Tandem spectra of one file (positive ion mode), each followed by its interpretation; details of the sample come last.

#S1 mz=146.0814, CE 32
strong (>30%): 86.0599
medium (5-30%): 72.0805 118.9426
[M+H]+ of C6H11NO3; best candidate, uncertain: 4-acetamidobutanoate, CC(=O)NCCCC(=O)O. (p = 0.55). It comes off at 2.6 min.
Annotated peaks: 72.0805 = C4H10N+ loss of C2H2O3; 86.0599 = C4H8NO+ loss of C2H4O2
Chance of each structure for C6H11NO3 [M+H]+: 4-acetamidobutanoate, CC(=O)NCCCC(=O)O, p=55%; not listed, p=45%

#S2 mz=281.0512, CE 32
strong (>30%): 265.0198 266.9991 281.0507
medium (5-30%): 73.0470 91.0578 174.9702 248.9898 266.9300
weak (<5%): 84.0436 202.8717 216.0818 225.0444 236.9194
Likely siloxane background ion. (p = 0.95). It comes off at 2.6 min.

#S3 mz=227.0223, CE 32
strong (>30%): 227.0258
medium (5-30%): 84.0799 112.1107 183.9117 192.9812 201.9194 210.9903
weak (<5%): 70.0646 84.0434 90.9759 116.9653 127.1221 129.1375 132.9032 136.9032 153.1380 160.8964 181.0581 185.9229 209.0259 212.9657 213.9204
Likely inorganic or metal-containing ion. (p = 0.80). It comes off at 2.6 min.

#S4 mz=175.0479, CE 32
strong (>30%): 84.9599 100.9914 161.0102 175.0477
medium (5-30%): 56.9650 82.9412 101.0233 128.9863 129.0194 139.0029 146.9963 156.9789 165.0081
The ion is C7H8N2NaO2+. Another ion of the same compound would help confirm this. Some main peaks are unassigned, so the spectrum may be mixed. It comes off at 2.7 min.

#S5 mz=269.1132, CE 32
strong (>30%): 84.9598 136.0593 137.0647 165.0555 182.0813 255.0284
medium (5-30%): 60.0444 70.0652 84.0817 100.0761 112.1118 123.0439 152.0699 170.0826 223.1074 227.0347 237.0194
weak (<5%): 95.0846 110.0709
The ion is C12H17N2O5+. The spectrum may be mixed. It comes off at 2.7 min.

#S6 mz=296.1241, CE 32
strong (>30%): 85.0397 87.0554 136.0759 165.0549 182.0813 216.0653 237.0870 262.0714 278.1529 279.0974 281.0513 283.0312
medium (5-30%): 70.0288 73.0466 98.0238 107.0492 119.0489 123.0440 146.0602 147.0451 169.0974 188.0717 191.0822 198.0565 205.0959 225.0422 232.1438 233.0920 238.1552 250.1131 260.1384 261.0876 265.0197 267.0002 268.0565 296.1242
The ion is C13H18N3O5+. Likely class: Carboxylic acids and derivatives. (p = 1.00). It comes off at 2.7 min.
Annotated peaks: 70.0288 = C3H4NO+; 85.0397 = C3H5N2O+; 87.0554 = C3H7N2O+; 98.0238 = C4H4NO2+; 107.0492 = C7H7O+; 119.0489 = C8H7O+; 123.0440 = C7H7O2+; 136.0759 = C8H10NO+; 146.0602 = C9H8NO+; 147.0451 = C9H7O2+; 165.0549 = C9H9O3+; 169.0974 = C8H13N2O2+; 182.0813 = C9H12NO3+; 188.0717 = C11H10NO2+; 191.0822 = C10H11N2O2+; 216.0653 = C12H10NO3+ loss of CH8N2O2; 233.0920 = C12H13N2O3+ loss of CH5NO2; 237.0870 = C11H13N2O4+ loss of C2H5NO; 261.0876 = C13H13N2O4+ loss of H2O + NH3; 279.0974 = C13H15N2O5+ loss of NH3; 296.1242 = C13H18N3O5+ (precursor)

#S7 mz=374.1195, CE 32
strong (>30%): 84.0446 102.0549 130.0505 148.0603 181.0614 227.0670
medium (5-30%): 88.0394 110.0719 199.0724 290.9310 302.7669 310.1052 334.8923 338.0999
C14H20N3O9+; most likely C14H19N3O9 as [M+H]+. No structure assigned. (p = 0.88). It comes off at 2.7 min.
Annotated peaks: 84.0446 = C4H6NO+; 88.0394 = C3H6NO2+; 102.0549 = C4H8NO2+; 110.0719 = C5H8N3+; 130.0505 = C5H8NO3+; 148.0603 = C5H10NO4+; 181.0614 = C8H9N2O3+; 199.0724 = C8H11N2O4+; 227.0670 = C9H11N2O5+
Chance of each structure: O=C(O)CCC(NC(=O)C(CC(=O)O)NC(=O)C1CCC(=O)N1)C(=O)O as [M+H]+ (in silico), p=13%; Glu-Asp-Glu, NC(CCC(=O)O)C(=O)NC(CC(=O)O)C(=O)NC(CCC(=O)O)C(=O)O as [M+H-H2O]+, p=7%; not listed, p=80%

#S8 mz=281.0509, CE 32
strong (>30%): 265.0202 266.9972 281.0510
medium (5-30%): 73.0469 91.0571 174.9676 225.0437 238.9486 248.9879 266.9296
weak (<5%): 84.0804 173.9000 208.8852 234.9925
Likely siloxane background ion. (p = 0.95). It comes off at 2.7 min.

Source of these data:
Organism: Homo sapiens
Mass spectrometer: Thermo Q Exactive HF-X Orbitrap
Material: seminal plasma
Clinical group: low semen quality
Birth outcome: Not-live birth
Run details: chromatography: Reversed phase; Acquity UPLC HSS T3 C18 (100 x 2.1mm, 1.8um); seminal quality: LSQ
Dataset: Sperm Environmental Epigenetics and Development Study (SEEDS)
